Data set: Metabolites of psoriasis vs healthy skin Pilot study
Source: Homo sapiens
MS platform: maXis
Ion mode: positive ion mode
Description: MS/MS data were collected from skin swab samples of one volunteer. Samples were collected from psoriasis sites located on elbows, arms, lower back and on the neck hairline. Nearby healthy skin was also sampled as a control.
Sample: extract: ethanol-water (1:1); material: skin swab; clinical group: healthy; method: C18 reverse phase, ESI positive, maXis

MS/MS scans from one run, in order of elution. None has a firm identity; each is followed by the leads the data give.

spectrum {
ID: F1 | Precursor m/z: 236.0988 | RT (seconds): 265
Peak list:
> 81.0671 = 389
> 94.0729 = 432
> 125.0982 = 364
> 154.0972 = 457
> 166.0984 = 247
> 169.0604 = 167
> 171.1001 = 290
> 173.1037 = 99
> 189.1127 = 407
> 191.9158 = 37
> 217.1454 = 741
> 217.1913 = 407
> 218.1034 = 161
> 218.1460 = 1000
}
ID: Low-mass fragments fit 169.0604 C7H9N2O3+, 154.0972 C7H12N3O+.

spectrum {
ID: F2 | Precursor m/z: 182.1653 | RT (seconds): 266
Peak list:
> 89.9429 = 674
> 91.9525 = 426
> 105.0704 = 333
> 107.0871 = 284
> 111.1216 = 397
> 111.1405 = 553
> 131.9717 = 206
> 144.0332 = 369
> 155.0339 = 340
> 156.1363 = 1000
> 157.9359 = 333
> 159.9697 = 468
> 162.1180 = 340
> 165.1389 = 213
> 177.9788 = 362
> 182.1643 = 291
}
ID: Neutral losses: NH3 to 165.1389. Low-mass fragments fit 165.1389 C10H17N2+.

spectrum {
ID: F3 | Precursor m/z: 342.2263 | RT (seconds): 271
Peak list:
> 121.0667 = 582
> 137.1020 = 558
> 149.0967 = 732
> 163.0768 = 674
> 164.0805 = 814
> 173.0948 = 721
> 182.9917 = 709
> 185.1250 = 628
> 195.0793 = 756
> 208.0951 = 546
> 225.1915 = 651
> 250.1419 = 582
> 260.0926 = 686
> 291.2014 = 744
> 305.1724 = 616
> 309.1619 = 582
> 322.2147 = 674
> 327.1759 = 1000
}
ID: Low-mass fragments fit 149.0967 C10H13O+.

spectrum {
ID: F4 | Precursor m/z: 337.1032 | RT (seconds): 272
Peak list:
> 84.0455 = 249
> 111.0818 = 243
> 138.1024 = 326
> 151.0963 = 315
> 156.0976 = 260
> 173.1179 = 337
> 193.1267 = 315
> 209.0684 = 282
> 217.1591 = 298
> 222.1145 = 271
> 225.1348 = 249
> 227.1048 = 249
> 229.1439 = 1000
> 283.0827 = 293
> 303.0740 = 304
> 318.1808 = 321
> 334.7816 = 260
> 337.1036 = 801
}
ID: Low-mass fragments fit 173.1179 C9H17O3+.

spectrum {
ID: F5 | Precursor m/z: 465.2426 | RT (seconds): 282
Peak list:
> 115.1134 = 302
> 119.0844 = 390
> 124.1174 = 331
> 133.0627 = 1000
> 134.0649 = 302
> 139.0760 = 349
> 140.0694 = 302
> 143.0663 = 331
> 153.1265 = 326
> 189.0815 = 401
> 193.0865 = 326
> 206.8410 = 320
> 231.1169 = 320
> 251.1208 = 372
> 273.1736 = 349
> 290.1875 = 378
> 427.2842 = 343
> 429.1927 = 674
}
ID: Low-mass fragments fit 139.0760 C8H11O2+.

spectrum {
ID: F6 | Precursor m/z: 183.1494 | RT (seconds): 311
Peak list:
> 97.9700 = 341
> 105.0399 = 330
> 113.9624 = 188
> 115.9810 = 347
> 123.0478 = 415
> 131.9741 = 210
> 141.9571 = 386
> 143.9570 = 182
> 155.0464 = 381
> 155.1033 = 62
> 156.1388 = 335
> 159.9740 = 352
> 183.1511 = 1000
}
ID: Neutral losses: HCN to 156.1388. Low-mass fragments fit 156.1388 C9H18NO+.

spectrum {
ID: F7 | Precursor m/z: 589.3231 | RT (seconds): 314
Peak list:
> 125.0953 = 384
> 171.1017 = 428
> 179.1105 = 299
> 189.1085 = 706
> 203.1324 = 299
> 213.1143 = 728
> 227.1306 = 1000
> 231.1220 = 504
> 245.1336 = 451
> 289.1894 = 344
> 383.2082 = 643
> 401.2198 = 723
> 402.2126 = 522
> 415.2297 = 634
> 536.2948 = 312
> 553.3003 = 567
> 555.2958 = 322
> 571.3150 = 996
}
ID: Composition C29H49O12+; not identified further. This scan alone may not settle the call. Much of the strong signal is not assigned to this ion.

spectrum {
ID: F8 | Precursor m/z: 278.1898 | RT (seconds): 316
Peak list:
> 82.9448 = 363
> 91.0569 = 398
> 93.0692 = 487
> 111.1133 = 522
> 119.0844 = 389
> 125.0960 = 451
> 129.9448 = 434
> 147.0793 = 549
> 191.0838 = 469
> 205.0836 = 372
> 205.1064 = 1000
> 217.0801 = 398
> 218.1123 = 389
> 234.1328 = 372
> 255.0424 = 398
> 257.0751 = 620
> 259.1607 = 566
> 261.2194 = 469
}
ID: Low-mass fragments fit 93.0692 C7H9+.

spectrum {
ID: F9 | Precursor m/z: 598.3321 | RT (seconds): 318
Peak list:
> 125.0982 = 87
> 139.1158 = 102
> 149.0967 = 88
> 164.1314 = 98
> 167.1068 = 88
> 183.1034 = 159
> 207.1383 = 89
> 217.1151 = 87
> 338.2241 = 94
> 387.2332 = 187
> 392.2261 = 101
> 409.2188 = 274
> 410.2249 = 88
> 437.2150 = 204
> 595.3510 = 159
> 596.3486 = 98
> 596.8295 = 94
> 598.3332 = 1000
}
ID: Peaks explained: 437.2150 C27H33O3S+, 409.2188 C26H33O2S+, 387.2332 C27H31O2+. Ion formula probably C33H48N3O5S+.

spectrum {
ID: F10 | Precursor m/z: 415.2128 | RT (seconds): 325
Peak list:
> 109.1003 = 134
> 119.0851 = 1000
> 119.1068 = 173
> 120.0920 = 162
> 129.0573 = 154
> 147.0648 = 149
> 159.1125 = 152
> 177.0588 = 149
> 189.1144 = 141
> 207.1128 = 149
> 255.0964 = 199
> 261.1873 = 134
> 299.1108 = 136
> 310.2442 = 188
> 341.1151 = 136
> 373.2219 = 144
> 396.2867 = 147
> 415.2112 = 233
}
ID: Composition C24H31O6+; not identified further. This scan alone may not settle the call. Much of the strong signal is not assigned to this ion.

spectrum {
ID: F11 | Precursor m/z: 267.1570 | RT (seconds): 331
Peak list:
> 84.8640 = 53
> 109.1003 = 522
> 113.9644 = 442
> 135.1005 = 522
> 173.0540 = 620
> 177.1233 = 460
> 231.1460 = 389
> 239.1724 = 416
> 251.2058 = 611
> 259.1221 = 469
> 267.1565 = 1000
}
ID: Ion formula probably C13H24NaO4+.

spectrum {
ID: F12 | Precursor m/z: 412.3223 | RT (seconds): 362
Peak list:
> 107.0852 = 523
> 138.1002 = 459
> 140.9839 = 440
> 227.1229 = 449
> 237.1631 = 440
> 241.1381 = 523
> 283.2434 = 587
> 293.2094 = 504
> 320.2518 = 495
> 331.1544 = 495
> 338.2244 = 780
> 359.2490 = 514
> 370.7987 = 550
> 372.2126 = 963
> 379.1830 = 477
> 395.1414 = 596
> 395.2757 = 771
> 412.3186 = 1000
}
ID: Main product ions: 237.1631 C18H21+, 107.0852 C8H11+. Ion formula probably C27H42NO2+. Much of the strong signal is not assigned to this ion.

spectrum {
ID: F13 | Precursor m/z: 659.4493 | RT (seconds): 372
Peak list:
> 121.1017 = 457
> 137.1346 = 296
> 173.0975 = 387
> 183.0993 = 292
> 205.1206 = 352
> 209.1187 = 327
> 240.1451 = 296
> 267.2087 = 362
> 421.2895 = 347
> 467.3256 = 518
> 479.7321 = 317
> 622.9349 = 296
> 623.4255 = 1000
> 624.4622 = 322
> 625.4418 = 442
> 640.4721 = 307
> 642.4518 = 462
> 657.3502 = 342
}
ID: Neutral losses: 2 H2O to 623.4255. Low-mass fragments fit 121.1017 C9H13+.

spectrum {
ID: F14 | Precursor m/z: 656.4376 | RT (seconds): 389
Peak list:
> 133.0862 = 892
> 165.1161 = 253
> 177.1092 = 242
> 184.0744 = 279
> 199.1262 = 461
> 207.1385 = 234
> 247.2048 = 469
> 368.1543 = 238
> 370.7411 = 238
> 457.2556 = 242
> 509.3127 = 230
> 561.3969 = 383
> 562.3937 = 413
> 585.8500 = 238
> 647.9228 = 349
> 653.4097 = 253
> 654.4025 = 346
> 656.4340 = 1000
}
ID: Low-mass fragments fit 133.0862 C6H13O3+.

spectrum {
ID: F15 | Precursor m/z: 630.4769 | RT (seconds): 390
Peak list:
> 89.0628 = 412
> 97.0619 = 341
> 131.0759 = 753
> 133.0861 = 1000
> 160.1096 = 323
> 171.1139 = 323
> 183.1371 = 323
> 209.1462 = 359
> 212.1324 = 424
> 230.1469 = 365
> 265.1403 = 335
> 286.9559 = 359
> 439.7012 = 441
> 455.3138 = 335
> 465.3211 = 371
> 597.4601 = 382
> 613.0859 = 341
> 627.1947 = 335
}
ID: Ion formula probably C31H68NO11+. The call may need more than this one scan. Much of the strong signal is not assigned to this ion.

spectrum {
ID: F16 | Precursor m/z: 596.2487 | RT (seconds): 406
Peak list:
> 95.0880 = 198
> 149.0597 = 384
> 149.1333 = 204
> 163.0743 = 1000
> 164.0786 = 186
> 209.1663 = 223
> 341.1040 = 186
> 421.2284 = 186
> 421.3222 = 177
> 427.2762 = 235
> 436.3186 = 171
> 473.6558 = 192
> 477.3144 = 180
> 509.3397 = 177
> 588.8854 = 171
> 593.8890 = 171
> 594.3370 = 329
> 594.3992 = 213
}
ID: Not annotated.

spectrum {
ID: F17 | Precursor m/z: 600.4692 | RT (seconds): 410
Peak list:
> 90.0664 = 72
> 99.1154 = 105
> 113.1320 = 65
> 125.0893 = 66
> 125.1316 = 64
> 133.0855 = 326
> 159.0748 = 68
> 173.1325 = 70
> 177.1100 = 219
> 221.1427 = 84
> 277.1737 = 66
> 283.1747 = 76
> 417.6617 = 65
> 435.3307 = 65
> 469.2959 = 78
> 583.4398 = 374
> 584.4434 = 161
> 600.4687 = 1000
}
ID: Main product ions: 583.4398 C30H63O10+, 283.1747 C12H27O7+, 133.0855 C6H13O3+. [M+NH4]+ of C30H62O10; a weak lead is Polidocanol, CCCCCCCCCCCCOCCOCCOCCOCCOCCOCCOCCOCCOCCO or something close to it.

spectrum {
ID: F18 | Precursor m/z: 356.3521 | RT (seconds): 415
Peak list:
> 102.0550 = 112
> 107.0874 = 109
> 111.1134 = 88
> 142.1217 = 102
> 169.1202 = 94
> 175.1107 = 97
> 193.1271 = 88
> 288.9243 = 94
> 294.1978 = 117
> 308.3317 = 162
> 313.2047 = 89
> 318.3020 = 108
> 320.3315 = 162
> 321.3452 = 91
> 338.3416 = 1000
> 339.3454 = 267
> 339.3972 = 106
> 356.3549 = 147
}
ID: Assigned ions: 338.3416 C22H44NO+, 320.3315 C22H42N+, 308.3317 C21H42N+, 142.1217 C8H16NO+, 102.0550 C4H8NO2+. C22H46NO2+; most likely C22H45NO2 as [M+H]+. No structure assigned.

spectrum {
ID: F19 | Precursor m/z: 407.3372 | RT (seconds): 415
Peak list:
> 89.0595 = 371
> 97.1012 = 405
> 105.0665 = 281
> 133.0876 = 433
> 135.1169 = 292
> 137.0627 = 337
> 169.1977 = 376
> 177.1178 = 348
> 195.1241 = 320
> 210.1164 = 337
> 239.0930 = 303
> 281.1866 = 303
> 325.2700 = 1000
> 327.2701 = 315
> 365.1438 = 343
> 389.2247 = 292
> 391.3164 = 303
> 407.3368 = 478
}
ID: Composition C22H47O6+; not identified further. This scan alone may not settle the call. Much of the strong signal is not assigned to this ion.

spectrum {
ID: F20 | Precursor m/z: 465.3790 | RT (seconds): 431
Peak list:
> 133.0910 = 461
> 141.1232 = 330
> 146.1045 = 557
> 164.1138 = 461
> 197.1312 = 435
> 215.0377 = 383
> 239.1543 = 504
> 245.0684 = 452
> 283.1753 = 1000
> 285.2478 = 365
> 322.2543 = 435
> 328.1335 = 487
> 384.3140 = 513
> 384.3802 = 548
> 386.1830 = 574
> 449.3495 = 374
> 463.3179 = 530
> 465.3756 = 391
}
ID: Ion formula probably C25H53O7+. Much of the strong signal is not assigned to this ion.

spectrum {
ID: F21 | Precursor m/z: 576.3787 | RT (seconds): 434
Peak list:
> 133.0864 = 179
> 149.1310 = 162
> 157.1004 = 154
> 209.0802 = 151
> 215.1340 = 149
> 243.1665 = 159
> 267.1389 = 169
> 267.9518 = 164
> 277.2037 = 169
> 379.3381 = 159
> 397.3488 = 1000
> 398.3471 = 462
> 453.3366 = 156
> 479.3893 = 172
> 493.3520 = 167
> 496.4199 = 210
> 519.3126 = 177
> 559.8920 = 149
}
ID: Neutral losses: SO3 to 496.4199. Low-mass fragments fit 133.0864 C6H13O3+.

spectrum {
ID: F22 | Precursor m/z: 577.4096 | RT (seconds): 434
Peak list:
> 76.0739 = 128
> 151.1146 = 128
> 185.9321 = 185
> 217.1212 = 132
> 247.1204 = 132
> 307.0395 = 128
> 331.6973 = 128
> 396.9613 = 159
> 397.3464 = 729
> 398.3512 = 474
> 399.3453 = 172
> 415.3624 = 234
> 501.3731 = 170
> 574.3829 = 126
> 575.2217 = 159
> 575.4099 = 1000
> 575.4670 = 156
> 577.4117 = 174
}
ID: Assigned ions: 399.3453 C24H47O4+, 397.3464 C28H45O+. Ion formula probably C34H57O7+. Much of the strong signal is not assigned to this ion.

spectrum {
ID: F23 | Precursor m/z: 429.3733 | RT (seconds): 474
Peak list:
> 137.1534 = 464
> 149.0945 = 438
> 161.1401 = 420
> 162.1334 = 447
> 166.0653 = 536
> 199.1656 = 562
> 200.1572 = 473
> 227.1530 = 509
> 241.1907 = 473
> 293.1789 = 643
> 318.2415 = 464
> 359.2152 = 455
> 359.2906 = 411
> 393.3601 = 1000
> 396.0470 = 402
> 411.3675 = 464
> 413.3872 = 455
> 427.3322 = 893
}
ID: Ion formula probably C29H49O2+. This scan alone may not settle the call. Much of the strong signal is not assigned to this ion.

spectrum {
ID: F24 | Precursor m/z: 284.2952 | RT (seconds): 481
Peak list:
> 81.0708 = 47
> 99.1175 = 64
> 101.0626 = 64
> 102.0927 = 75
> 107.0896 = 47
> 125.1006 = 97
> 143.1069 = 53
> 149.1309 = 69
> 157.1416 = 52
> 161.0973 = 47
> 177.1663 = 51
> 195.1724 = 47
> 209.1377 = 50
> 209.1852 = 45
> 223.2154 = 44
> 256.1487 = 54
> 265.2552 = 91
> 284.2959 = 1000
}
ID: Fragments: 99.1175 C7H15+, 81.0708 C6H9+. Ion formula probably C18H38NO+.

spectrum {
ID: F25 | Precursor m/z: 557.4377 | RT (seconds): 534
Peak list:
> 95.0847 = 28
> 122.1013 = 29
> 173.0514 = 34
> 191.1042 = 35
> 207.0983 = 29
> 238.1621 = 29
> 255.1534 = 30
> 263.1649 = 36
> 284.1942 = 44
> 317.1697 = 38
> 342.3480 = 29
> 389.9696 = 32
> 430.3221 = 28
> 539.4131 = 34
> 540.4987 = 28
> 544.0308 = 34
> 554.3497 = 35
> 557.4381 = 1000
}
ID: Ion formula probably C30H62NaO7+. Another ion of the same compound would help confirm this.
